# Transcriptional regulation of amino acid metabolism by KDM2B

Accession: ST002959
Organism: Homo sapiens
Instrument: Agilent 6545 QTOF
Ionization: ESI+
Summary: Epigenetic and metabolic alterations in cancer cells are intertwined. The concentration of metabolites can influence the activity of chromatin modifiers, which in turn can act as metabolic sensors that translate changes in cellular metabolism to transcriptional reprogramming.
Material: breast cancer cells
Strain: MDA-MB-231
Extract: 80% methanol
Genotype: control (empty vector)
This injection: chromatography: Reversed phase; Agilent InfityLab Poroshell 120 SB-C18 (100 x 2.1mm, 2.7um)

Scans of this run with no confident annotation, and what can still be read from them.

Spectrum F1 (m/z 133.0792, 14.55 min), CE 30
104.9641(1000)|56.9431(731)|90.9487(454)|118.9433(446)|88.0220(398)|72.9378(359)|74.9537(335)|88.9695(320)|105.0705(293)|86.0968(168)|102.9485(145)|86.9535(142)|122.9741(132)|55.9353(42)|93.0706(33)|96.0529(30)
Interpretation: Ion formula probably C5H13N2S+. Some main peaks are unassigned, so the spectrum may be mixed. The spectrum may be mixed.

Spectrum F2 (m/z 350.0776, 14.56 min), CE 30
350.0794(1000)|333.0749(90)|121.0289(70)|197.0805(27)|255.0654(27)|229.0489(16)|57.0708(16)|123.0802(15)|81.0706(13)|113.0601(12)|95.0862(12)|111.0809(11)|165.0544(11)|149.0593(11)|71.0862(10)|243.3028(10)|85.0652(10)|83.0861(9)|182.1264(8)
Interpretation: Low-mass fragments fit 113.0601 C6H9O2+, 111.0809 C7H11O+, 95.0862 C7H11+, 85.0652 C5H9O+, 83.0861 C6H11+, 81.0706 C6H9+, 71.0862 C5H11+. No confident formula. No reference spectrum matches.

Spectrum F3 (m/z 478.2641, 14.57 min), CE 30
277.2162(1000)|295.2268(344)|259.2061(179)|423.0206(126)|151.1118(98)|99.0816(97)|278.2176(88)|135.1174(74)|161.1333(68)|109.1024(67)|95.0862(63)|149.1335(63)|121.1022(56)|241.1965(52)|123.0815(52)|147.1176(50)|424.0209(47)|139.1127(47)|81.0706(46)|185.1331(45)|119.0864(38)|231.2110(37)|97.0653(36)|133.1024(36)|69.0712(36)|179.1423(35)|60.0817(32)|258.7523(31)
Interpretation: Low-mass fragments fit 161.1333 C12H17+, 151.1118 C10H15O+, 147.1176 C11H15+, 135.1174 C10H15+, 95.0862 C7H11+. No confident formula. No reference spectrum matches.

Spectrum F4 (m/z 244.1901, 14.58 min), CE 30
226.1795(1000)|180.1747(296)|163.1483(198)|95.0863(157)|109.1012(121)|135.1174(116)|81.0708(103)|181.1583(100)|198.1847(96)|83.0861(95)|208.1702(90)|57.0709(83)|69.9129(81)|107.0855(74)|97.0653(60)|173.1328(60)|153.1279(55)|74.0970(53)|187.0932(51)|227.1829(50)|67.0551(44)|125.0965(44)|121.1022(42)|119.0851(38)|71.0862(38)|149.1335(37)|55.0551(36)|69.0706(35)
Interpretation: Ion C13H26NO3+, likely [M+H]+ of C13H25NO3; structure open.

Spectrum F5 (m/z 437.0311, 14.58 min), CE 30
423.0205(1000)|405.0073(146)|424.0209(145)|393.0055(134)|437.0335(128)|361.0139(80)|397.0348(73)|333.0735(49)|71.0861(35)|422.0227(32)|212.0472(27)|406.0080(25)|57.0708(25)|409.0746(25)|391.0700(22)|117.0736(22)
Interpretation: Probably not a sample metabolite as such: iron adduct ion, FeC13H21N2O9S+.

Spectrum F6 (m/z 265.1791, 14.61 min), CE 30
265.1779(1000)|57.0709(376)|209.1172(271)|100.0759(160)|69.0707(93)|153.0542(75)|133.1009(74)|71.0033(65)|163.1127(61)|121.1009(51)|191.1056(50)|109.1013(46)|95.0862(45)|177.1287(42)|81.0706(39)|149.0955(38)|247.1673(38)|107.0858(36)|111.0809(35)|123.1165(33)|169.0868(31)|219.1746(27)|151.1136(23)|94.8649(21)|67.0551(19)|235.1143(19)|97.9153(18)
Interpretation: Neutral losses: C4H8 to 209.1172. Low-mass fragments fit 169.0868 C9H13O3+, 163.1127 C11H15O+, 111.0809 C7H11O+, 109.1013 C8H13+, 107.0858 C8H11+, 100.0759 C5H10NO+, 95.0862 C7H11+, 81.0706 C6H9+. No confident formula. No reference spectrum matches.

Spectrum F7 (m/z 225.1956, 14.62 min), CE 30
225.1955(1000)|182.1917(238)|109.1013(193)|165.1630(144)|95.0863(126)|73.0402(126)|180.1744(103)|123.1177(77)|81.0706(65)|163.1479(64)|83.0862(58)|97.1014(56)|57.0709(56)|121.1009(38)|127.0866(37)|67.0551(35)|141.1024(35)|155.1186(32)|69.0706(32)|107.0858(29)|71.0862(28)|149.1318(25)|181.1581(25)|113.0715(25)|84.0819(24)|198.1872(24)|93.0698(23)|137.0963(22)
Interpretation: Ion formula probably C13H25N2O+. This spectrum alone may not be enough to confirm it.
Peak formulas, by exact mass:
57.0709 C4H9+
67.0551 C5H7+
69.0706 C5H9+
71.0862 C5H11+
73.0402 C2H5N2O+
81.0706 C6H9+
83.0862 C6H11+
84.0819 C5H10N+
93.0698 C7H9+
95.0863 C7H11+
97.1014 C7H13+
107.0858 C8H11+
109.1013 C8H13+
113.0715 C5H9N2O+
121.1009 C9H13+
123.1177 C9H15+
127.0866 C6H11N2O+ (C7H14 lost)
137.0963 C9H13O+ (C4H12N2 lost)
141.1024 C7H13N2O+ (C6H12 lost)
155.1186 C8H15N2O+ (C5H10 lost)
163.1479 C12H19+ (CH6N2O lost)
180.1744 C12H22N+ (CH3NO lost)
182.1917 C12H24N+ (HNCO lost)
225.1955 C13H25N2O+ (precursor)

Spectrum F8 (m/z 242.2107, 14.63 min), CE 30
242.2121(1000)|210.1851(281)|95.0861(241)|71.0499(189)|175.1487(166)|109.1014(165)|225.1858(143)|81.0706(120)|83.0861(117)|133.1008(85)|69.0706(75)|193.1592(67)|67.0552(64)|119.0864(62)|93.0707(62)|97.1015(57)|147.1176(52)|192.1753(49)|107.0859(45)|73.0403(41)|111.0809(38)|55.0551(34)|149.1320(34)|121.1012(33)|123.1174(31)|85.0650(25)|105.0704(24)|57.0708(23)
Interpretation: Ion C14H28NO2+, likely [M+H]+ of C14H27NO2; structure open.
Candidates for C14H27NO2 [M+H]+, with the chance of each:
methyl (Z)-13-aminotridec-8-enoate, COC(=O)CCCCCCC=CCCCCN: 0.33
something else: 0.67
Peak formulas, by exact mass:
55.0551 C4H7+
57.0708 C4H9+
67.0552 C5H7+
69.0706 C5H9+
71.0499 C4H7O+
81.0706 C6H9+
83.0861 C6H11+
85.0650 C5H9O+
93.0707 C7H9+
95.0861 C7H11+
97.1015 C7H13+
105.0704 C8H9+
107.0859 C8H11+
109.1014 C8H13+
111.0809 C7H11O+
119.0864 C9H11+
121.1012 C9H13+
123.1174 C9H15+
133.1008 C10H13+
147.1176 C11H15+ (C3H13NO2 lost)
175.1487 C13H19+ (CH9NO2 lost)
192.1753 C13H22N+ (CH6O2 lost)
193.1592 C13H21O+ (CH7NO lost)
210.1851 C13H24NO+ (CH4O lost)
225.1858 C14H25O2+ (NH3 lost)
242.2121 C14H28NO2+ (precursor)
